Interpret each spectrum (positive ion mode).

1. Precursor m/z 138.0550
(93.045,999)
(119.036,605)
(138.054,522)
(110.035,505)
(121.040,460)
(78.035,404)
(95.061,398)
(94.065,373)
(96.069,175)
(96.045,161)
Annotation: Composition C7H8NO2+; not identified further. Retention time: 20 s.

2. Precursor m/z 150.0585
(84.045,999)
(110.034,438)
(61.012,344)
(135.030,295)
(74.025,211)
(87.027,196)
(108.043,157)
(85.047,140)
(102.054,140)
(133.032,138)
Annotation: Precursor loses NH3 to 133.032, CH4S to 102.054. Retention time: 21 s.

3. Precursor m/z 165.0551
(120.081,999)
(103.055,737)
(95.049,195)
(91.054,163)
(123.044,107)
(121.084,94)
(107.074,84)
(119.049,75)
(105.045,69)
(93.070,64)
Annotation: Precursor loses C2H2O to 123.044, C2H2O3 to 91.054. Small ions: 123.044 C7H7O2+, 105.045 C6H5N2+, 103.055 C8H7+, 95.049 C6H7O+, 93.070 C7H9+, 91.054 C7H7+. Commonly read as 91.054 (benzyl or tropylium), though other structures fit. Retention time: 24 s.

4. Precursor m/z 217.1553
(72.082,999) (C4H10N+ (loss of C6H11NO3))
(148.062,407)
(74.061,223)
(116.071,221) (C5H10NO2+ (loss of C5H11NO))
(70.066,196)
(86.096,169) (C5H12N+ (loss of C5H9NO3))
(84.081,160) (C5H10N+ (loss of C5H11NO3))
(130.087,75) (C6H12NO2+ (loss of C4H9NO))
(136.061,62)
(120.082,59)
Annotation: C10H21N2O3+; most likely C10H20N2O3 as [M+H]+. No structure assigned. Class: Carboxylic acids and derivatives. A better scan would help confirm this. Estimated probability 0.92. Retention time: 25 s.

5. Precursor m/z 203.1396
(86.097,999) (C5H12N+ (loss of C4H7NO3))
(107.073,264) (C7H9N+•)
(132.103,178) (C6H14NO2+ (loss of C3H5NO))
(158.096,175)
(84.082,142) (C5H10N+ (loss of C4H9NO3))
(144.081,122)
(159.104,108)
(158.119,89)
(186.091,68)
(70.066,64) (C4H8N+ (loss of C5H11NO3))
Annotation: C9H19N2O3+; most likely C9H18N2O3 as [M+H]+. No structure assigned. Class: Carboxylic acids and derivatives. A better scan would help confirm this. Estimated probability 0.75. Retention time: 28 s.
Ranked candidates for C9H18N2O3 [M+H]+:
Ala-Ile, CCC(C)C(NC(=O)C(C)N)C(=O)O 0.10
2-(3-aminopropanoylamino)-3-methylpentanoic acid, CCC(C)C(NC(=O)CCN)C(=O)O 0.04
Leu-ala, CC(C)CC(N)C(=O)NC(C)C(=O)O 0.04
none of these 0.82

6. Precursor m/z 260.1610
(84.045,999) (C4H6NO+ (loss of C7H16N2O3))
(86.097,903) (C5H12N+ (loss of C6H10N2O4))
(132.101,452) (C6H14NO2+ (loss of C5H8N2O2))
(83.061,434) (C4H7N2+ (loss of C7H15NO4))
(197.129,427) (C10H17N2O2+ (loss of CH5NO2))
(242.151,373) (C11H20N3O3+ (loss of H2O))
(84.081,367) (C5H10N+ (loss of C6H12N2O4))
(196.145,285) (C10H18N3O+ (loss of CH2O2 + H2O))
(120.081,225)
(129.066,163) (C5H9N2O2+ (loss of C6H13NO2))
Annotation: [M+H]+ of C11H21N3O4; a weak lead is Gln-Leu, CC(C)CC(NC(=O)C(N)CCC(N)=O)C(=O)O or something close to it. Class: Carboxylic acids and derivatives. Estimated probability 0.51. Retention time: 28 s.
Ranked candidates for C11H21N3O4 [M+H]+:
Gln-Leu, CC(C)CC(NC(=O)C(N)CCC(N)=O)C(=O)O 0.51
Gln-Ile, CCC(C)C(NC(=O)C(N)CCC(N)=O)C(=O)O 0.05
none of these 0.44

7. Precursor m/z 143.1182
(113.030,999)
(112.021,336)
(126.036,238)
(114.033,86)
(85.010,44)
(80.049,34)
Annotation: Ion formula probably C7H15N2O+. Possibly formed in the source. Some main peaks are unassigned, so the spectrum may be mixed. Retention time: 32 s.

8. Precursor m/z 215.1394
(116.071,999) (C5H10NO2+ (loss of C5H9NO))
(72.082,951) (C4H10N+ (loss of C6H9NO3))
(70.066,487) (C4H8N+ (loss of C6H11NO3))
(84.081,213) (C5H10N+ (loss of C5H9NO3))
(86.097,206) (C5H12N+ (loss of C5H7NO3))
(110.072,143)
(170.083,137)
(120.081,97)
(125.069,87)
(121.077,84) (C7H9N2+ (loss of C3H10O3))
Annotation: C10H19N2O3+; most likely C10H18N2O3 as [M+H]+. No structure assigned. Class: Carboxylic acids and derivatives. A better scan would help confirm this. Estimated probability 0.72. Retention time: 33 s.

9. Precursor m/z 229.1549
(86.097,999) (C5H12N+ (loss of C6H9NO3))
(84.081,283) (C5H10N+ (loss of C6H11NO3))
(116.070,192) (C5H10NO2+ (loss of C6H11NO))
(69.071,130)
(70.066,115) (C4H8N+ (loss of C7H13NO3))
(215.094,88)
(126.056,82) (C6H8NO2+ (loss of C5H13NO))
(129.104,69)
(110.071,60)
(184.042,58)
Annotation: C11H21N2O3+; most likely C11H20N2O3 as [M+H]+. No structure assigned. Class: Carboxylic acids and derivatives. Estimated probability 0.80. Retention time: 37 s.

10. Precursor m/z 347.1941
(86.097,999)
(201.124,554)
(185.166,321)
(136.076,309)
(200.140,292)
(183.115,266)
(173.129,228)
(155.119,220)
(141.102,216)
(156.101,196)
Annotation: Small ions: 155.119 C8H15N2O+, 136.076 C8H10NO+, 86.097 C5H12N+. Commonly read as 136.076 (tyrosine immonium), 86.097 (leucine or isoleucine immonium), though other structures fit. Retention time: 38 s.

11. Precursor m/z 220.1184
(134.060,999) (C8H8NO+ (loss of CH10O4))
(124.075,645)
(218.082,472)
(120.082,435)
(98.024,336) (C4H4NO2+ (loss of C5H14O3))
(95.049,306) (C6H7O+ (loss of C3H11NO4))
(86.097,304) (C5H12N+ (loss of C4H6O5))
(90.056,298) (C3H8NO2+ (loss of C6H10O3))
(103.055,257) (C8H7+ (loss of CH11NO5))
(220.119,230) (C9H18NO5+ precursor)
Annotation: [M+H]+ of C9H17NO5; best candidate, uncertain: pantothenic acid, CC(C)(CO)C(O)C(=O)NCCC(=O)O. Estimated probability 0.57. Retention time: 40 s.
Ranked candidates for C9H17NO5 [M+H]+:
pantothenic acid, CC(C)(CO)C(O)C(=O)NCCC(=O)O 0.57
none of these 0.43

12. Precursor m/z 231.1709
(86.097,999) (C5H12N+ (loss of C6H11NO3))
(70.066,177)
(116.071,171) (C5H10NO2+ (loss of C6H13NO))
(74.061,140) (C3H8NO+ (loss of C8H15NO2))
(84.082,111) (C5H10N+ (loss of C6H13NO3))
(69.071,80)
(72.082,61)
(215.095,59)
(87.100,43)
(132.102,34)
Annotation: [M+H]+ of C11H22N2O3; a weak lead is H-Ile-Val-OH, CCC(C)C(N)C(=O)NC(C(=O)O)C(C)C or something close to it. Class: Carboxylic acids and derivatives. Estimated probability 0.57. Retention time: 42 s.
Ranked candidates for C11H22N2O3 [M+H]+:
H-Ile-Val-OH, CCC(C)C(N)C(=O)NC(C(=O)O)C(C)C 0.11
Leucylvaline, CC(C)CC(N)C(=O)NC(C(=O)O)C(C)C 0.09
none of these 0.80

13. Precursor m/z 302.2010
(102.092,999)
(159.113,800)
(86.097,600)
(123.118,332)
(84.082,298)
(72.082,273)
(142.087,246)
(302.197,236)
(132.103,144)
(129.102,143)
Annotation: Small ions: 123.118 C9H15+, 102.092 C5H12NO+, 86.097 C5H12N+, 84.082 C5H10N+. Commonly read as 86.097 (leucine or isoleucine immonium), 84.082 (lysine or pipecolate immonium), though other structures fit. Retention time: 47 s.

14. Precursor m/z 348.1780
(189.086,999) (C7H13N2O4+ (loss of C7H13NO3))
(126.055,695) (C6H8NO2+)
(188.071,630) (C11H10NO2+ (loss of C3H16N2O5))
(86.097,563) (C5H12N+)
(201.123,500) (C9H17N2O3+ (loss of C5H9NO4))
(136.076,470) (C8H10NO+)
(171.077,422) (C7H11N2O3+ (loss of C7H15NO4))
(84.045,399) (C4H6NO+)
(102.055,373) (C4H8NO2+)
(144.066,370) (C6H10NO3+)
Annotation: C14H26N3O7+; most likely C14H25N3O7 as [M+H]+. No structure assigned. Estimated probability 0.93. Retention time: 48 s.
Ranked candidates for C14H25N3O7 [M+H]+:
Ser-Glu-Ile, CCC(C)C(NC(=O)C(CCC(=O)O)NC(=O)C(N)CO)C(=O)O 0.15
Ser-Glu-Leu, CC(C)CC(NC(=O)C(CCC(=O)O)NC(=O)C(N)CO)C(=O)O 0.07
none of these 0.78

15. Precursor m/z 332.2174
(86.097,999) (C5H12N+)
(185.165,376) (C10H21N2O+ (loss of C5H9NO4))
(155.081,320) (C7H11N2O2+ (loss of C8H19NO3))
(186.124,266) (C8H16N3O2+ (loss of C7H14O3))
(141.102,228) (C7H13N2O+ (loss of C8H17NO4))
(72.081,225) (C4H10N+)
(159.092,221) (C10H11N2+ (loss of C5H19NO5))
(149.060,209) (C9H9O2+ (loss of C6H21N3O3))
(129.103,204) (C6H13N2O+)
(154.098,195) (C7H12N3O+ (loss of C8H18O4))
Annotation: C15H30N3O5+; most likely C15H29N3O5 as [M+H]+. No structure assigned. A better scan would help confirm this. Estimated probability 0.78. Retention time: 48 s.
Ranked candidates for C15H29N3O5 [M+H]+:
Val-Ile-Thr, CCC(C)C(NC(=O)C(N)C(C)C)C(=O)NC(C(=O)O)C(C)O 0.04
Val-Leu-Thr, CC(C)CC(NC(=O)C(N)C(C)C)C(=O)NC(C(=O)O)C(C)O 0.03
Leu-Ser-Ile, CCC(C)C(NC(=O)C(CO)NC(=O)C(N)CC(C)C)C(=O)O 0.03
none of these 0.90

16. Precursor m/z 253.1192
(120.081,999)
(84.082,239)
(148.113,199) (C10H14N+ (loss of C2H3NO4))
(166.088,167)
(121.085,152)
(134.097,151) (C9H12N+ (loss of C3H5NO4))
(167.088,116)
(126.054,108)
(160.076,104) (C10H10NO+ (loss of C2H7NO3))
(132.081,89) (C9H10N+ (loss of C3H7NO4))
Annotation: C12H17N2O4+; most likely C12H16N2O4 as [M+H]+. No structure assigned. Class: Carboxylic acids and derivatives. Estimated probability 0.79. Retention time: 49 s.

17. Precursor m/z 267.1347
(120.081,999)
(122.072,986)
(165.103,413) (C9H13N2O+ (loss of C4H6O3))
(265.153,411)
(144.047,286)
(84.081,244) (C5H10N+ (loss of C8H9NO4))
(136.077,235)
(166.087,203) (C9H12NO2+ (loss of C4H7NO2))
(140.070,155) (C7H10NO2+ (loss of C6H9NO2))
(103.054,137) (C8H7+ (loss of C5H12N2O4))
Annotation: [M+H]+ of C13H18N2O4; a weak lead is H-Thr-Phe-OH, CC(O)C(N)C(=O)NC(Cc1ccccc1)C(=O)O or something close to it. Class: Carboxylic acids and derivatives. Estimated probability 0.54. Retention time: 53 s.
Ranked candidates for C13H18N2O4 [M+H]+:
H-Thr-Phe-OH, CC(O)C(N)C(=O)NC(Cc1ccccc1)C(=O)O 0.23
none of these 0.77

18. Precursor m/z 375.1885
(181.061,999) (C8H9N2O3+ (loss of C7H18N2O4))
(86.097,894) (C5H12N+)
(102.055,852) (C4H8NO2+)
(132.102,846) (C6H14NO2+)
(84.045,768) (C4H6NO+)
(199.071,651) (C8H11N2O4+ (loss of C7H16N2O3))
(157.060,591) (C6H9N2O3+)
(216.098,535) (C8H14N3O4+ (loss of C7H13NO3))
(226.085,405)
(197.129,367) (C10H17N2O2+ (loss of C5H10N2O5))
Annotation: C15H27N4O7+; most likely C15H26N4O7 as [M+H]+. No structure assigned. A better scan would help confirm this. Estimated probability 0.86. Retention time: 53 s.
Ranked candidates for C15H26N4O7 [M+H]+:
Glu-Asn-Leu, CC(C)CC(NC(=O)C(CC(N)=O)NC(=O)C(N)CCC(=O)O)C(=O)O 0.06
Asn-Glu-Ile, CCC(C)C(NC(=O)C(CCC(=O)O)NC(=O)C(N)CC(N)=O)C(=O)O 0.06
none of these 0.88

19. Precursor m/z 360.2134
(86.097,999) (C5H12N+)
(313.189,723)
(140.070,507)
(129.102,422) (C6H13N2O+)
(184.106,328)
(84.082,314) (C5H10N+)
(132.101,276)
(84.045,230) (C4H6NO+)
(148.060,218) (C5H10NO4+)
(185.163,200)
Annotation: C16H30N3O6+; most likely C16H29N3O6 as [M+H]+. No structure assigned. Estimated probability 0.71. Retention time: 54 s.

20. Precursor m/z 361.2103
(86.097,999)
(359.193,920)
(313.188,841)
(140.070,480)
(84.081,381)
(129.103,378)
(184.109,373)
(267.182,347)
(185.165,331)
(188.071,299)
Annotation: Small ions: 129.103 C6H13N2O+, 86.097 C5H12N+, 84.081 C5H10N+. Commonly read as 86.097 (leucine or isoleucine immonium), 84.081 (lysine or pipecolate immonium), though other structures fit. Retention time: 55 s.

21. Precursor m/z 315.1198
(136.076,999) (C8H10NO+ (loss of C5H9NO6))
(265.082,479) (C12H13N2O5+ (loss of CH6O2))
(173.129,474)
(84.045,418) (C4H6NO+)
(141.066,386) (C6H9N2O2+ (loss of C7H10O5))
(86.097,370) (C5H12N+)
(102.055,335) (C4H8NO2+)
(132.101,335) (C6H14NO2+ (loss of C7H5NO5))
(159.077,269) (C6H11N2O3+ (loss of C7H8O4))
(116.069,255)
Annotation: C13H19N2O7+; most likely C13H18N2O7 as [M+H]+. No structure assigned. A better scan would help confirm this. Estimated probability 0.86. Retention time: 55 s.

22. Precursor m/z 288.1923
(143.119,999) (C7H15N2O+ (loss of C6H11NO3))
(72.082,554)
(84.082,329) (C5H10N+)
(116.072,275) (C5H10NO2+ (loss of C8H16N2O2))
(178.096,229)
(86.097,227) (C5H12N+)
(173.090,212)
(140.106,208)
(131.082,199) (C5H11N2O2+ (loss of C8H15NO2))
(130.086,192) (C6H12NO2+ (loss of C7H14N2O2))
Annotation: C13H26N3O4+; most likely C13H25N3O4 as [M+H]+. No structure assigned. A better scan would help confirm this. Estimated probability 0.91. Retention time: 58 s.
Ranked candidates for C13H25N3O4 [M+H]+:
Gly-Ile-Val, CCC(C)C(NC(=O)CN)C(=O)NC(C(=O)O)C(C)C 0.07
Gly-Val-Ile, CCC(C)C(NC(=O)C(NC(=O)CN)C(C)C)C(=O)O 0.05
Gly-Leu-Val, CC(C)CC(NC(=O)CN)C(=O)NC(C(=O)O)C(C)C 0.03
none of these 0.85

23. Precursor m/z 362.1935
(140.071,999) (C7H10NO2+)
(86.097,817) (C5H12N+)
(203.103,552) (C8H15N2O4+ (loss of C7H13NO3))
(360.198,373)
(132.101,310) (C6H14NO2+)
(84.043,307)
(185.093,303) (C8H13N2O3+ (loss of C7H15NO4))
(110.071,289) (C5H8N3+)
(197.129,286) (C10H17N2O2+ (loss of C5H11NO5))
(187.107,259)
Annotation: C15H28N3O7+; most likely C15H27N3O7 as [M+H]+. No structure assigned. A better scan would help confirm this. Estimated probability 0.91. Retention time: 65 s.

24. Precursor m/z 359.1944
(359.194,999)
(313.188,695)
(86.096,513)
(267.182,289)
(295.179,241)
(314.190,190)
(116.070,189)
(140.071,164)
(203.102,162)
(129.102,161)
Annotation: Precursor loses CH2O2 to 313.188, CH2O2 + H2O to 295.179. Small ions: 140.071 C7H10NO2+, 86.096 C5H12N+. Commonly read as 86.096 (leucine or isoleucine immonium), though other structures fit. Retention time: 65 s.

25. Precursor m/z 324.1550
(120.081,999)
(129.101,268)
(84.080,248) (C5H10N+)
(136.077,227) (C8H10NO+ (loss of C7H12N2O4))
(110.071,215) (C5H8N3+)
(207.114,171) (C11H15N2O2+ (loss of C4H7NO3))
(166.084,125)
(175.117,124)
(86.097,117) (C5H12N+)
(161.063,111)
Annotation: [M+H]+ of C15H21N3O5; a weak lead is Ala-Phe-Ser, CC(N)C(=O)NC(Cc1ccccc1)C(=O)NC(CO)C(=O)O or something close to it. Estimated probability 0.50. Retention time: 70 s.

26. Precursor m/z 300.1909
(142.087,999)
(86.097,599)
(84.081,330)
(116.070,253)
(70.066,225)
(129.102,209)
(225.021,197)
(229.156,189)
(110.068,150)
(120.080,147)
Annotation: Small ions: 142.087 C7H12NO2+, 129.102 C6H13N2O+, 116.070 C5H10NO2+, 86.097 C5H12N+, 84.081 C5H10N+. Commonly read as 86.097 (leucine or isoleucine immonium), 84.081 (lysine or pipecolate immonium), though other structures fit. Retention time: 72 s.

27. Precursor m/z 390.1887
(102.056,999) (C4H8NO2+)
(132.102,665) (C6H14NO2+)
(197.129,589) (C10H17N2O2+ (loss of C6H11NO6))
(231.098,512) (C9H15N2O5+ (loss of C7H13NO3))
(167.082,464) (C8H11N2O2+)
(243.134,452) (C11H19N2O4+ (loss of C5H9NO4))
(84.045,447) (C4H6NO+)
(195.077,326) (C9H11N2O3+ (loss of C7H17NO5))
(129.068,305)
(86.097,288) (C5H12N+)
Annotation: [M+H]+ of C16H27N3O8; a weak lead is Glu-Glu-Ile, CCC(C)C(NC(=O)C(CCC(=O)O)NC(=O)C(N)CCC(=O)O)C(=O)O or something close to it. Estimated probability 0.51. Retention time: 74 s.
Ranked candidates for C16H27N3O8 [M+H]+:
Glu-Glu-Leu, CC(C)CC(NC(=O)C(CCC(=O)O)NC(=O)C(N)CCC(=O)O)C(=O)O 0.30
Glu-Glu-Ile, CCC(C)C(NC(=O)C(CCC(=O)O)NC(=O)C(N)CCC(=O)O)C(=O)O 0.08
none of these 0.62

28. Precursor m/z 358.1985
(86.097,999) (C5H12N+)
(116.070,293) (C5H10NO2+)
(313.187,272)
(84.082,239) (C5H10N+)
(102.055,229) (C4H8NO2+)
(181.097,214) (C9H13N2O2+ (loss of C7H15NO4))
(129.102,212) (C6H13N2O+)
(227.105,201) (C13H13N3O+•)
(199.179,170)
(140.071,137) (C7H10NO2+)
Annotation: C16H28N3O6+; most likely C16H27N3O6 as [M+H]+. No structure assigned. A better scan would help confirm this. Estimated probability 0.89. Retention time: 77 s.

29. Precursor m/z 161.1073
(144.081,999) (C10H10N+ (loss of NH3))
(143.073,446) (C10H9N+•)
(117.068,202)
(115.055,181)
(144.045,147)
(145.083,114)
(155.060,80)
(103.054,64) (C8H7+ (loss of C2H6N2))
(91.054,55) (C7H7+ (loss of C3H6N2))
(128.051,34)
Annotation: [M+H]+ of C10H12N2, probably Tryptamine, NCCc1c[nH]c2ccccc12. Class: Indoles and derivatives. Estimated probability 0.83. Retention time: 77 s.
Ranked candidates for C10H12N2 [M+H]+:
Tryptamine, NCCc1c[nH]c2ccccc12 0.83
none of these 0.17

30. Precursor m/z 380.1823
(120.082,999)
(72.081,246) (C4H10N+)
(136.076,241) (C8H10NO+)
(110.073,172)
(84.045,166) (C4H6NO+)
(167.083,165) (C8H11N2O2+)
(84.082,138)
(116.071,126) (C5H10NO2+)
(86.098,125)
(171.077,125) (C7H11N2O3+)
Annotation: C18H26N3O6+; most likely C18H25N3O6 as [M+H]+. No structure assigned. Estimated probability 0.76. Retention time: 79 s.
Ranked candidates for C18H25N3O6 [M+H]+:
Val-Phe-Asp, CC(C)C(N)C(=O)NC(Cc1ccccc1)C(=O)NC(CC(=O)O)C(=O)O 0.14
none of these 0.86

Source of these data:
Source: Homo sapiens
Instrument: maXis
Method: positive polarity, maXis Q-TOF
Material: homogenized human fecal material
Title: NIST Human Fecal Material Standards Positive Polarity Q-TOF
